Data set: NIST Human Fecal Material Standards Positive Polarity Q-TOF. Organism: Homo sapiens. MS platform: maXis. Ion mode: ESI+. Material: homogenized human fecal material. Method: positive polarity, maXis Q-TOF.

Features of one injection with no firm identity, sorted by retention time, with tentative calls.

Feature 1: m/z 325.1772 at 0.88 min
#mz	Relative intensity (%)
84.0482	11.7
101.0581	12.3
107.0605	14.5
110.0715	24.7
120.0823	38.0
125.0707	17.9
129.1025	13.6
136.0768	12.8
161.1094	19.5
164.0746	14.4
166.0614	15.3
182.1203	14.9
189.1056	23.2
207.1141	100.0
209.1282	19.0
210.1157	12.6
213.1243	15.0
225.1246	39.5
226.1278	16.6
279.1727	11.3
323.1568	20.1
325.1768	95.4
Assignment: Ion formula probably C16H25N2O5+. The call may need more than this one scan. Confidence 0.69.
Peaks:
325.1768 = C16H25N2O5+ (precursor)
279.1727 = C15H23N2O3+
225.1246 = C11H17N2O3+
213.1243 = C10H17N2O3+
210.1157 = C11H16NO3+
209.1282 = C11H17N2O2+
207.1141 = C11H15N2O2+
189.1056 = C11H13N2O+
182.1203 = C10H16NO2+
161.1094 = C10H13N2+
136.0768 = C8H10NO+
129.1025 = C6H13N2O+
125.0707 = C6H9N2O+
120.0823 = C8H10N+
107.0605 = C6H7N2+

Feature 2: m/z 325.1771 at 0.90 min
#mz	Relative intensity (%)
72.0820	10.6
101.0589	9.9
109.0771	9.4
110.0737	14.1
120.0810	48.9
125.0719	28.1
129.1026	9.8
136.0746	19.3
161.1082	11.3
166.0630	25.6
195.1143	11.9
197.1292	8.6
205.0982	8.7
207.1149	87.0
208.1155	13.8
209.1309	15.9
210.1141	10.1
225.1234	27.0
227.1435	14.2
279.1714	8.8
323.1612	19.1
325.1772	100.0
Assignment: Ion formula probably C16H25N2O5+. The call may need more than this one scan. Confidence 0.57.
Peaks:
325.1772 = C16H25N2O5+ (precursor)
279.1714 = C15H23N2O3+
225.1234 = C11H17N2O3+
210.1141 = C11H16NO3+
209.1309 = C11H17N2O2+
207.1149 = C11H15N2O2+
205.0982 = C11H13N2O2+
197.1292 = C10H17N2O2+
195.1143 = C10H15N2O2+
161.1082 = C10H13N2+
129.1026 = C6H13N2O+
125.0719 = C6H9N2O+
120.0810 = C8H10N+
109.0771 = C6H9N2+
101.0589 = C5H9O2+
72.0820 = C4H10N+

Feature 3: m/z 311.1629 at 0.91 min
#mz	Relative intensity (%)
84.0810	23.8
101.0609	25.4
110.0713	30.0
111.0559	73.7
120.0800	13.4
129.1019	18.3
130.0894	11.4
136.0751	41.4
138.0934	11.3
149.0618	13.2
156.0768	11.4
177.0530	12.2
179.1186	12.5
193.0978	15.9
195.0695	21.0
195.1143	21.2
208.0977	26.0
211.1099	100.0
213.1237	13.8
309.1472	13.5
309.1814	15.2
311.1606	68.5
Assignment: Neutral losses: C5H8O4 to 179.1186. Low-mass fragments fit 84.0810 C5H10N+. Ranked ion formulas (unconfirmed): C15H23N2O5+ (83% of fragment height).

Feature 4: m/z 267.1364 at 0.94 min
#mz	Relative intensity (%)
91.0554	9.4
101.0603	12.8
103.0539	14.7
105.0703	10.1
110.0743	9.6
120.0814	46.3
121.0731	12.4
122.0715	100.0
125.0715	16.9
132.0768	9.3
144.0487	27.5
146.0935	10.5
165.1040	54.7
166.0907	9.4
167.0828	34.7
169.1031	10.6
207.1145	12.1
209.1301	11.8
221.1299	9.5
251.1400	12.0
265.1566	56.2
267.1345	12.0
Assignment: Ion formula probably C13H19N2O4+. Confidence 0.65.
Candidates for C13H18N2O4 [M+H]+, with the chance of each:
H-Thr-Phe-OH, CC(O)C(N)C(=O)NC(Cc1ccccc1)C(=O)O: 0.17
not listed: 0.83
Peaks:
267.1345 = C13H19N2O4+ (precursor)
221.1299 = C12H17N2O2+
209.1301 = C11H17N2O2+
207.1145 = C11H15N2O2+
167.0828 = C8H11N2O2+
165.1040 = C9H13N2O+
125.0715 = C6H9N2O+
120.0814 = C8H10N+
105.0703 = C8H9+
103.0539 = C8H7+
101.0603 = C5H9O2+
91.0554 = C7H7+

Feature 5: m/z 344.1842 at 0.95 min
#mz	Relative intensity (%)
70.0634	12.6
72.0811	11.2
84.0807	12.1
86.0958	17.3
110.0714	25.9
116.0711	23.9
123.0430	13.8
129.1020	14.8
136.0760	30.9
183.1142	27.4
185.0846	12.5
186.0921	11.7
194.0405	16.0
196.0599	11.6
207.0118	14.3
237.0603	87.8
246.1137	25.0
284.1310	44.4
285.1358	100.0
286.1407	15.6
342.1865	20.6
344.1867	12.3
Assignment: Ion formula probably C20H26NO4+. Confidence 0.61.
Peaks:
344.1867 = C20H26NO4+ (precursor)
284.1310 = C17H18NO3+
246.1137 = C14H16NO3+
196.0599 = C9H10NO4+
186.0921 = C12H12NO+
136.0760 = C8H10NO+
123.0430 = C7H7O2+
116.0711 = C5H10NO2+
86.0958 = C5H12N+
84.0807 = C5H10N+
72.0811 = C4H10N+

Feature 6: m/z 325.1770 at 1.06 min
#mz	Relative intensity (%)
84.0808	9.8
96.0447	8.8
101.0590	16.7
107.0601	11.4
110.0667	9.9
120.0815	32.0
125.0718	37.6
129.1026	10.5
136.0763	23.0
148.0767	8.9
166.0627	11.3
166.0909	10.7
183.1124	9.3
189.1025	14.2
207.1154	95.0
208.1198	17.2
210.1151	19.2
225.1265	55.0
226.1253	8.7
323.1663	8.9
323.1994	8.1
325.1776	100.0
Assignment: Ranked ion formulas (unconfirmed): C16H25N2O5+ (89% of fragment height). If right, neutral C16H24N2O5, [M+H]+. Assuming C16H25N2O5+: main product ions: 226.1253 C15H16NO+, 225.1265 C11H17N2O3+, 210.1151 C11H16NO3+, 207.1154 C11H15N2O2+, 189.1025 C11H13N2O+, 183.1124 C9H15N2O2+, 148.0767 C9H10NO+, 136.0763 C8H10NO+, 129.1026 C6H13N2O+, 125.0718 C6H9N2O+, 120.0815 C8H10N+, 107.0601 C6H7N2+, 101.0590 C5H9O2+, 96.0447 C5H6NO+, 84.0808 C5H10N+.

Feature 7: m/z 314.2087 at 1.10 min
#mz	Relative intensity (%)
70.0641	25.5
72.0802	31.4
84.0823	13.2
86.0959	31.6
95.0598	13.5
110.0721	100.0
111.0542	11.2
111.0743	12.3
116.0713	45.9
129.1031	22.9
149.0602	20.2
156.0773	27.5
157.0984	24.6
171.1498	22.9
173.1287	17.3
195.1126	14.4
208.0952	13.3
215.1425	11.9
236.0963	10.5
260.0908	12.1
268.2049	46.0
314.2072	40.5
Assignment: Ion formula probably C15H28N3O4+. Confidence 0.52.
Candidates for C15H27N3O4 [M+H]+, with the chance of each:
Val-Val-Pro, CC(C)C(N)C(=O)NC(C(=O)N1CCCC1C(=O)O)C(C)C: 0.15
not listed: 0.85
Peaks:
314.2072 = C15H28N3O4+ (precursor)
268.2049 = C14H26N3O2+
195.1126 = C10H15N2O2+
173.1287 = C8H17N2O2+
171.1498 = C9H19N2O+
157.0984 = C7H13N2O2+
156.0773 = C6H10N3O2+
149.0602 = C9H9O2+
129.1031 = C6H13N2O+
116.0713 = C5H10NO2+
111.0542 = C5H7N2O+
110.0721 = C5H8N3+
95.0598 = C5H7N2+
86.0959 = C5H12N+
84.0823 = C5H10N+
72.0802 = C4H10N+
70.0641 = C4H8N+

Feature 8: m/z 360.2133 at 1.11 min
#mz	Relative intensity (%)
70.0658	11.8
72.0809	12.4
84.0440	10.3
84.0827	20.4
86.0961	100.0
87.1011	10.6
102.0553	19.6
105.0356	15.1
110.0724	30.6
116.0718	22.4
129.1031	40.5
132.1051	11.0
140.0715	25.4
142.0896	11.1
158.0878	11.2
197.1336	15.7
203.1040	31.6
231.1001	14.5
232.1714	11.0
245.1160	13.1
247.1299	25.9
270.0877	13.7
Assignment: C16H30N3O6+; most likely C16H29N3O6 as [M+H]+. No structure assigned. Confidence 0.75.
Candidates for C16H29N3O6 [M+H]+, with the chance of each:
Leu-Glu-Val, CC(C)CC(N)C(=O)NC(CCC(=O)O)C(=O)NC(C(=O)O)C(C)C: 0.21
Ile-Glu-Val, CCC(C)C(N)C(=O)NC(CCC(=O)O)C(=O)NC(C(=O)O)C(C)C: 0.09
Glu-Ile-Val, CCC(C)C(NC(=O)C(N)CCC(=O)O)C(=O)NC(C(=O)O)C(C)C: 0.05
Leu-Asp-Ile, CCC(C)C(NC(=O)C(CC(=O)O)NC(=O)C(N)CC(C)C)C(=O)O: 0.05
CCCC(NC(=O)C(CCC(=O)O)NC(=O)C(N)CC(C)C)C(=O)O (in silico): 0.03
not listed: 0.57
Peaks:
247.1299 = C10H19N2O5+
232.1714 = C15H22NO+
231.1001 = C9H15N2O5+
203.1040 = C8H15N2O4+
197.1336 = C15H17+
140.0715 = C7H10NO2+
129.1031 = C6H13N2O+
116.0718 = C5H10NO2+
110.0724 = C5H8N3+
105.0356 = C7H5O+
102.0553 = C4H8NO2+
86.0961 = C5H12N+
84.0827 = C5H10N+
84.0440 = C4H6NO+
72.0809 = C4H10N+
70.0658 = C4H8N+
